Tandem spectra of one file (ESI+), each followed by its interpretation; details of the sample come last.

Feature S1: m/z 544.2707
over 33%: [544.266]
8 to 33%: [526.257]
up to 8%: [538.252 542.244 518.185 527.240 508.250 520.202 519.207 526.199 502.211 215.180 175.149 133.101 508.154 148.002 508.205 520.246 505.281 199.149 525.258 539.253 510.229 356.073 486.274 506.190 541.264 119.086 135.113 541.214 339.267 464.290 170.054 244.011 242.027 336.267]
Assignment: Precursor loses H2O to 526.257, 2 H2O to 508.250. Low-mass fragments fit 170.054 C6H8N3O3+, 133.101 C10H13+. Formula: undetermined. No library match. Eluted at 4.8 min.

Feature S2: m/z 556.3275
over 33%: [457.328 [C29H45O4+]]
8 to 33%: [458.328 475.339 [C29H47O5+] 236.058 [C8H14NO5S+] 321.256 502.299 [C29H44NO4S+] 126.020 [C2H8NO3S+]]
up to 8%: [201.164 [C15H21+] 215.179 [C16H23+] 476.342 459.334 520.308 [C29H46NO5S+] 439.316 503.307 149.134 377.285 161.134 340.155 159.116 253.194 175.151 504.307]
Assignment: Tentative composition C29H50NO7S+. A better scan would help confirm this. Confidence 0.86. Eluted at 5.0 min.

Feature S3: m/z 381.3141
over 33%: [381.312 [C27H41O+ (precursor)] 269.226 [C20H29+] 363.304 [C27H39+] 145.100 [C11H13+]]
8 to 33%: [159.119 255.208 [C19H27+] 107.083 253.197 213.164 [C16H21+] 185.133 [C14H17+] 199.146 [C15H19+] 201.162 [C15H21+] 271.204 [C19H27O+] 211.148 [C16H19+] 171.117 [C13H15+] 197.132 [C15H17+] 173.134 215.178 [C16H23+] 187.148 [C14H19+] 281.217 109.102 [C8H13+] 143.082 157.100 [C12H13+] 364.309 133.101 [C10H13+] 251.182 135.120 149.135 227.182 119.085 [C9H11+] 161.132 [C12H17+] 105.068 [C8H9+] 225.165 158.108 [C12H14+•] 169.096 272.204]
Assignment: Tentative composition C27H41O+. Likely class: Steroids and steroid derivatives. Confidence 0.86. Eluted at 5.0 min.
Candidates for C27H40O [M+H]+, with the chance of each: CC(C)C(=O)C=CC(C)C1CCC2C3=CC=C4CCCCC4(C)C3CCC21C: 7% | C=C(C)CC=CC(C)C1CCC2C3=CC=C4CC(O)CCC4(C)C3CCC21C: 7% | CC(C)=CC=CC(C)C1CCC2C3=CC=C4CCCC(O)C4(C)C3CCC21C: 6% | CC(C)=CC=CC(C)C1CCC2C3=CC=C4CC(O)CCC4(C)C3CCC21C: 4% | other: 76%

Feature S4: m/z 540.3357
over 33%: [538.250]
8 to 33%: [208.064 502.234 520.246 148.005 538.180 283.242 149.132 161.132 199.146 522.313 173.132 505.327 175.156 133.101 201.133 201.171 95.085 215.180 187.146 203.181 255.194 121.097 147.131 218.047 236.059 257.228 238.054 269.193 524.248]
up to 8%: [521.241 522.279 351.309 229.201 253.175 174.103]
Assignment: Ion formula C29H50NO6S+; adduct and structure open. A better scan would help confirm this. Eluted at 5.2 min.

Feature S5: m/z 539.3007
over 33%: [441.332 [C27H46NaO3+] 201.159 215.182 [C13H27S+] 442.331 248.096 504.308]
8 to 33%: [379.300 161.135 [C9H21S+] 505.305 520.239 255.206 175.147 [C13H19+] 135.118 515.238 439.321 459.340 [C27H48NaO4+] 203.146 [C11H23OS+] 203.172 149.131 [C11H17+] 148.002 497.212 133.105 [C7H17S+] 159.113 422.221 184.076 123.120 229.160 [C13H25OS+] 189.161 217.184 502.266 398.314 134.108 283.236 516.245 135.065 [C5H11O4+] 276.132]
Assignment: Ion C27H48NaO7S+, likely [M+Na]+ of C27H48O7S; structure open. Likely class: Steroids and steroid derivatives. This ion alone may not settle the call. Confidence 0.90. Eluted at 5.3 min.

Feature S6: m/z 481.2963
over 33%: [126.021 383.328 [C27H43O+] 201.161 466.299 323.273 365.322 [C24H45S+] 341.283 147.116 [C11H15+] 159.118 [C9H19S+] 215.178 [C16H23+] 135.117]
8 to 33%: [257.226 [C19H29+] 149.132 [C11H17+] 208.065 189.164 253.195 [C19H25+] 161.133 203.181 [C12H27S+] 177.126 [C12H17O+] 213.165 [C13H25S+] 255.208 [C19H27+] 121.099 187.150 [C11H23S+] 145.101 [C11H13+] 133.100 [C10H13+] 199.148 [C15H19+] 107.083 175.148 [C13H19+] 227.179 [C17H23+] 173.132 [C13H17+] 109.101 [C8H13+] 217.194 [C16H25+] 163.141 229.192 [C17H25+] 231.173 [C16H23O+] 119.084 [C9H11+]]
Assignment: Ion C27H45O5S+, likely [M+H-2H2O]+ of C27H48O7S; structure open. Likely class: Steroids and steroid derivatives. A better scan would help confirm this. Confidence 0.77. Eluted at 5.3 min.

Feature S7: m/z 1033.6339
over 33%: [383.330 481.296 365.318 [C27H41+]]
8 to 33%: [401.340 384.331 463.287 482.300 366.321 402.344]
up to 8%: [464.286 483.302 385.334 271.207]
Assignment: Tentative composition C54H97O14S2+. Confidence 0.57. Eluted at 5.4 min.

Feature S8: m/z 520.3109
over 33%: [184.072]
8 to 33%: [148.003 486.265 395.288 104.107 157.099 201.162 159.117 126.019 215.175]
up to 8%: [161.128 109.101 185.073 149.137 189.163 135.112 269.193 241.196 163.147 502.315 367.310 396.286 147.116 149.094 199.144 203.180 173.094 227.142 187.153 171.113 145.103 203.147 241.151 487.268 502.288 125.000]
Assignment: Low-mass fragments fit 163.147 C12H19+, 159.117 C12H15+, 147.116 C11H15+, 126.019 C5H4NO3+, 109.101 C8H13+, 104.107 C5H14NO+. Formula: undetermined. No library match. Eluted at 5.7 min.

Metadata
Source given for the study: animalia
Mass spectrometer: maXis
Preparation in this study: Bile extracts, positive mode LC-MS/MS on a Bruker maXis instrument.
Material: bile
Method: positive mode LC-MS/MS, maXis
Study: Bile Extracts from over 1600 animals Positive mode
